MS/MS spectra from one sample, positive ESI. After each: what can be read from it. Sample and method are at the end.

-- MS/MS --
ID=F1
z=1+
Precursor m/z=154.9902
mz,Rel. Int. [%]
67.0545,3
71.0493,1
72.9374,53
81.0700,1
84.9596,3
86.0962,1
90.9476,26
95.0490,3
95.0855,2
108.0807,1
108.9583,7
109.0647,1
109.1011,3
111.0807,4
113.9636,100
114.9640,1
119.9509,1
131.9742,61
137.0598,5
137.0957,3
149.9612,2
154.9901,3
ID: Likely inorganic or metal-containing ion. Estimated probability 0.80. RT = 125 s

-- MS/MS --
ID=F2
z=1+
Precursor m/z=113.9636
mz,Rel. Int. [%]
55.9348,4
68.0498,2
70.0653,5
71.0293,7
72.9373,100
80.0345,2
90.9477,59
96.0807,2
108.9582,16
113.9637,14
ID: Likely iron adduct ion: FeC2H4NO+. Estimated probability 0.97. RT = 126 s

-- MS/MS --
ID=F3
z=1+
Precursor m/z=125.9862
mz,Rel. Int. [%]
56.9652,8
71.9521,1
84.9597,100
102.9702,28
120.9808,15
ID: Likely calcium adduct ion: CaC3H4NO2+. Estimated probability 0.65. RT = 126 s

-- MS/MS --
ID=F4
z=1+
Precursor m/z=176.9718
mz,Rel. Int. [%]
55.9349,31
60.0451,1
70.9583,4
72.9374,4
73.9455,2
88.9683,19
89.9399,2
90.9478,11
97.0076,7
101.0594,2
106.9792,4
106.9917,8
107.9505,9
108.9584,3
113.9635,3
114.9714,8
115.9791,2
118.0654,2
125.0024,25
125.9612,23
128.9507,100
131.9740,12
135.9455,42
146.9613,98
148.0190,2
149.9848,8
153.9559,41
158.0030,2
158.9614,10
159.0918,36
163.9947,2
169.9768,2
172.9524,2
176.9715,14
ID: Likely inorganic or metal-containing ion. Estimated probability 0.80. RT = 128 s

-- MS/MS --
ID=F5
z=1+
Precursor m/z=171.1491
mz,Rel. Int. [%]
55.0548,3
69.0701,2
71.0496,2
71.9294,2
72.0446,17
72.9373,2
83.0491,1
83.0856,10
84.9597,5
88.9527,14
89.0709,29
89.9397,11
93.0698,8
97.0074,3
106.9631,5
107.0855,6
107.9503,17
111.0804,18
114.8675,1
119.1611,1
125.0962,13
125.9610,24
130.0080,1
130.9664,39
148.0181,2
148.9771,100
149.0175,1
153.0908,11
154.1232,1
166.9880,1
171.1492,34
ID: Ion formula probably C9H19N2O+. Some main peaks are unassigned, so the spectrum may be mixed. RT = 129 s

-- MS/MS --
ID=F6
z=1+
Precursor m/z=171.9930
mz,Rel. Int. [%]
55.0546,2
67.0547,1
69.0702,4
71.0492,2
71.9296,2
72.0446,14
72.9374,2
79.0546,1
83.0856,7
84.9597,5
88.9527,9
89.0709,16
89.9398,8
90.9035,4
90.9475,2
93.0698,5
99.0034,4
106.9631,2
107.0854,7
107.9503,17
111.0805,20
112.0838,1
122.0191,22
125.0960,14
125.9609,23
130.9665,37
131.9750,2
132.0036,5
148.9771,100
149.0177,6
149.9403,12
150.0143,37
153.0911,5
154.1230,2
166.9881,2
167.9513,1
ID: Likely inorganic or metal-containing ion. Estimated probability 0.80. RT = 130 s

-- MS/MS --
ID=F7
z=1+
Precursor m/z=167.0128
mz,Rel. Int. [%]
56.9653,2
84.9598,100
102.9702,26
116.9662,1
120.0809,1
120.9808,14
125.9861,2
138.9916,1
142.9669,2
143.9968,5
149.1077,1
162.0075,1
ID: Likely inorganic or metal-containing ion. Estimated probability 0.80. RT = 131 s

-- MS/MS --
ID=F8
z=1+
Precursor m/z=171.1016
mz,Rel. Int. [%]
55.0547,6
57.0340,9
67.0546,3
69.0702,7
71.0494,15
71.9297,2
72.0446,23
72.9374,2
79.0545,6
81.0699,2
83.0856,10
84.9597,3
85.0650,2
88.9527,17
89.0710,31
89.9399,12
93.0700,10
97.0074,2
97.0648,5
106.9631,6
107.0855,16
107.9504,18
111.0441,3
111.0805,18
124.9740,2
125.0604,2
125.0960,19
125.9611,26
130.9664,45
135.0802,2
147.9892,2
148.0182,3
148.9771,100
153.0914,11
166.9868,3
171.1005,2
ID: Neutral losses: H2O to 153.0914, CH2O2 to 125.0960, C2H4O2 to 111.0805, CH2O2 + H2O to 107.0855. Peaks explained: 125.0960 C8H13O+, 111.0805 C7H11O+, 107.0855 C8H11+, 71.0494 C4H7O+. Ion C9H15O3+, likely [M+H]+ of C9H14O3; structure open. Some main peaks are unassigned, so the spectrum may be mixed. RT = 134 s

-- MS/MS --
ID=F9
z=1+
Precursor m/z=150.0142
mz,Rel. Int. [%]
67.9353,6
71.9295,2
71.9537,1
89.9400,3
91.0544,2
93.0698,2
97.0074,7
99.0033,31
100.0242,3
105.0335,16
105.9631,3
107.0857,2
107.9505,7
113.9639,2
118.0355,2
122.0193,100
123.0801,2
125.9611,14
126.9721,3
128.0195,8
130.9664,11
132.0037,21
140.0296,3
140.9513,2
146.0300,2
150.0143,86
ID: Neutral losses: H2O to 132.0037, CO to 122.0193. No formula scored well. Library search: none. RT = 134 s

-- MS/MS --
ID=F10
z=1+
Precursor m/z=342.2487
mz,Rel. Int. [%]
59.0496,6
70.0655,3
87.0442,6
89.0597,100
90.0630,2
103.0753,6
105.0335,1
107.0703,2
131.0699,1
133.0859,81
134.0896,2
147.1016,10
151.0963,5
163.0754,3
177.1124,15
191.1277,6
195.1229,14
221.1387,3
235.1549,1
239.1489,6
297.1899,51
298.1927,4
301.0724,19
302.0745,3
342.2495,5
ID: Neutral losses: C2H7N to 297.1899. Ion C15H36NO7+, likely [M+NH4]+ of C15H32O7; structure open. This scan alone may not settle the call. Estimated probability 0.75. RT = 135 s

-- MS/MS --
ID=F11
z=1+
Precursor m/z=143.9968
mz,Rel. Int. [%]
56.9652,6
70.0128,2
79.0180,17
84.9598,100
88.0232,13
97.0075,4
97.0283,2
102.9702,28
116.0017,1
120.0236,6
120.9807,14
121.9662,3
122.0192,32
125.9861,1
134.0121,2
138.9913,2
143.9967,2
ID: Likely inorganic or metal-containing ion. This scan alone may not settle the call. Estimated probability 0.78. RT = 136 s

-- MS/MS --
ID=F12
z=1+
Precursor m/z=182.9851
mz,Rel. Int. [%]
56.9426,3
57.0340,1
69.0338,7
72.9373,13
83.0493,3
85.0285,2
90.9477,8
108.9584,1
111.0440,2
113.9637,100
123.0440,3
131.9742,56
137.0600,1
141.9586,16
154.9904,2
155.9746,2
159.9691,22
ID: Likely inorganic or metal-containing ion. Estimated probability 0.80. RT = 137 s

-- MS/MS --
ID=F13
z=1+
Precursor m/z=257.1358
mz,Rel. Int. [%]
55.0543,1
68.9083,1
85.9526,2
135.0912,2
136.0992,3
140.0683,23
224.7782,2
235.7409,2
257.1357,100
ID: Ion formula C11H22NaO5+; adduct and structure open. Another ion of the same compound would help confirm this. RT = 139 s

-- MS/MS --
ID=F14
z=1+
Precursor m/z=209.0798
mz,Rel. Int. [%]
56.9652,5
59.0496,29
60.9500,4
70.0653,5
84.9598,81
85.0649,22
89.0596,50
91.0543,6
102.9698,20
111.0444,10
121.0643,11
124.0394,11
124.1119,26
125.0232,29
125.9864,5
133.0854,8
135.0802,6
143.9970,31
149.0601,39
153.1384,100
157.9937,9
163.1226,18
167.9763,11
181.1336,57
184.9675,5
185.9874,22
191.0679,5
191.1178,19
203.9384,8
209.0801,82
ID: Ion formula C11H13O4+; adduct and structure open. This scan alone may not settle the call. Some main peaks are unassigned, so the spectrum may be mixed. RT = 139 s

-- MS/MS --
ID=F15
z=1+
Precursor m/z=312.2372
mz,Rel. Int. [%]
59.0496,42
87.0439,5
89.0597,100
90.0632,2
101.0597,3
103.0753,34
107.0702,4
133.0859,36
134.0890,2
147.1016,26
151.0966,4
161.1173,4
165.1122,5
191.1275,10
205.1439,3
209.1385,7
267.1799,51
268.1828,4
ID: Neutral losses: C2H7N to 267.1799. Ion formula probably C14H34NO6+. This scan alone may not settle the call. Estimated probability 0.64. RT = 140 s

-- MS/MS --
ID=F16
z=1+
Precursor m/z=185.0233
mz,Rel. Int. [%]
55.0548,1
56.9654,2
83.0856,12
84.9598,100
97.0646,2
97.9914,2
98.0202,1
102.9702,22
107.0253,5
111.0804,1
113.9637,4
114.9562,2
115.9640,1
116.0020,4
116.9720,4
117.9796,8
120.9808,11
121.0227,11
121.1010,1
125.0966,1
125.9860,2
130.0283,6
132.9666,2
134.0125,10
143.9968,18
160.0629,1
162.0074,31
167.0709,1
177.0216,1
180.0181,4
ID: Likely calcium adduct ion: CaC5H9N2O3+. Estimated probability 0.93. RT = 141 s

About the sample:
Organism: Homo sapiens
Instrument: Q Exactive
This injection: time: 10:00 h; material: saliva; extract: 80% methanol
Study: SEED - Saliva Dataset
MassIVE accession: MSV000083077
